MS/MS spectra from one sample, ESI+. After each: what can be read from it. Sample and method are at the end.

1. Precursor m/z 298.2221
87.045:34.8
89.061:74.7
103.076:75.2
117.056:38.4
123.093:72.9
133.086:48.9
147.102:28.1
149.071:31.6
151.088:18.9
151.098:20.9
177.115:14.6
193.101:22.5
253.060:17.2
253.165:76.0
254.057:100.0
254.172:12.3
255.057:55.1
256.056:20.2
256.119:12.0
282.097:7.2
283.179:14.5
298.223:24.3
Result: Best ion formula, uncertain: C13H32NO6+. This scan alone may not settle the call. (p = 0.52). It comes off at 1.9 min.
Peak formulas, by exact mass: 87.045 C4H7O2+; 89.061 C4H9O2+; 103.076 C5H11O2+; 117.056 C5H9O3+; 147.102 C7H15O3+; 151.098 C6H15O4+; 253.165 C11H25O6+ (loss of C2H7N); 298.223 C13H32NO6+ (precursor)

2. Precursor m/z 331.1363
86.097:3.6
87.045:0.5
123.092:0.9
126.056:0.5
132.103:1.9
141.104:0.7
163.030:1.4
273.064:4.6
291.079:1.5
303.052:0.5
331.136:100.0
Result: Fragments with one fitting formula: 141.104 C7H13N2O+, 132.103 C6H14NO2+, 123.092 C7H11N2+, 87.045 C4H7O2+, 86.097 C5H12N+. It comes off at 1.9 min.

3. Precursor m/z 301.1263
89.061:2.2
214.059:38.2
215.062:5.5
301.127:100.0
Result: Ion C13H18N4NaO3+, likely [M+Na]+ of C13H18N4O3; structure open. This ion alone may not settle the call. (p = 0.70). It comes off at 1.9 min.
Peak formulas, by exact mass: 214.059 C9H9N3NaO2+ (loss of C4H9NO); 301.127 C13H18N4NaO3+ (precursor)

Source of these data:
Organism: Homo sapiens
MS platform: Q Exactive
Preparation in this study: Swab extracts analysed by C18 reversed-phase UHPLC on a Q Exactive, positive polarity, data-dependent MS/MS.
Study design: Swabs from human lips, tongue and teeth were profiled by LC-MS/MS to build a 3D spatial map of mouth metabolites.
Method: C18 RP-UHPLC, Q Exactive, positive mode
Material: mouth swab
Study: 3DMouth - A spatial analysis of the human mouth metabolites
